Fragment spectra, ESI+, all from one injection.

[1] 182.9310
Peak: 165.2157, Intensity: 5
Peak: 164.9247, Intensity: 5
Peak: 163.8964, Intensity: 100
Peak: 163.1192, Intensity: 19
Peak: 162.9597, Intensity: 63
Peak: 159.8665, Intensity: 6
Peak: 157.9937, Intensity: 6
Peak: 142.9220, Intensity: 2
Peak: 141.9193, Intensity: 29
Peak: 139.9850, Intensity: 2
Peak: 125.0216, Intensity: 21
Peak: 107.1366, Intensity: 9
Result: Reads as inorganic or metal-containing ion. (p = 0.65). Retention 1161 s.

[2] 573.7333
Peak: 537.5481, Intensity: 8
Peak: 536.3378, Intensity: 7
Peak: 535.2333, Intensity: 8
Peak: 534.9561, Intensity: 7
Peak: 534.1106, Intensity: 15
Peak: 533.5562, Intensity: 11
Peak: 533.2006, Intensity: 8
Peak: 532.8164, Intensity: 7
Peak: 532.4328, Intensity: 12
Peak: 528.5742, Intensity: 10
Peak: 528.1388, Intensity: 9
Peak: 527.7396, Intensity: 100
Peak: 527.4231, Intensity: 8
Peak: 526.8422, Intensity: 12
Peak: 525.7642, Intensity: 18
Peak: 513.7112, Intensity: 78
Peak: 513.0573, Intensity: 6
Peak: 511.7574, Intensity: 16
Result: Reads as inorganic or metal-containing ion. (p = 0.65). Retention 1119 s.

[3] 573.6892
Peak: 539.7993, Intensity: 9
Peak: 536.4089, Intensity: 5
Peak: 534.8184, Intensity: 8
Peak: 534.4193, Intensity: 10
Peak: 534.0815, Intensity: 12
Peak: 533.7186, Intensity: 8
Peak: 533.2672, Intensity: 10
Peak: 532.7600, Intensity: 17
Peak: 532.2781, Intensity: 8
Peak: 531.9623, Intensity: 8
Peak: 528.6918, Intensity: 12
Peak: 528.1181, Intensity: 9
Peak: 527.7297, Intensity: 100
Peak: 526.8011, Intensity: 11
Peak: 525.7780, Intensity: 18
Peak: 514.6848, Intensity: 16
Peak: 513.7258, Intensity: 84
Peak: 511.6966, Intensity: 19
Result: Reads as inorganic or metal-containing ion. (p = 0.65). Retention 1126 s.

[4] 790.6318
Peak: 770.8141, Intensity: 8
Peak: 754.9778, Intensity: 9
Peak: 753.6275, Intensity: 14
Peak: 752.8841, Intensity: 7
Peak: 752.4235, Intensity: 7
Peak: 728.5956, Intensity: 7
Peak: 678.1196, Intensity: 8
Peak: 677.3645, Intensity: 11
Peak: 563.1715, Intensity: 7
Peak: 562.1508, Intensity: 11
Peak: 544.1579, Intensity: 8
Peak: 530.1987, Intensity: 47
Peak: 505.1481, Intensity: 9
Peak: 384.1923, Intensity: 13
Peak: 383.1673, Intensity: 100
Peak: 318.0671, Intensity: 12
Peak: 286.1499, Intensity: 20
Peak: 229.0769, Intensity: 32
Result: Ion formula probably C44H89NO8P+. Retention 349 s.

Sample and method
Organism or sample type: Fungi
Acquired on: amaZon X
Preparation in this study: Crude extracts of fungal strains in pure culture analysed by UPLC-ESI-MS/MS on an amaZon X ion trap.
Study design: Crude extracts of many fungal strains isolated from plant root endosphere were profiled by UPLC-ESI-MS/MS for chemotaxonomy. Each run is a different strain in pure culture.
Setting: root endosphere isolate
Method: UPLC-ESI-MS/MS, amaZon X
Material: crude extract of pure fungal culture
Dataset: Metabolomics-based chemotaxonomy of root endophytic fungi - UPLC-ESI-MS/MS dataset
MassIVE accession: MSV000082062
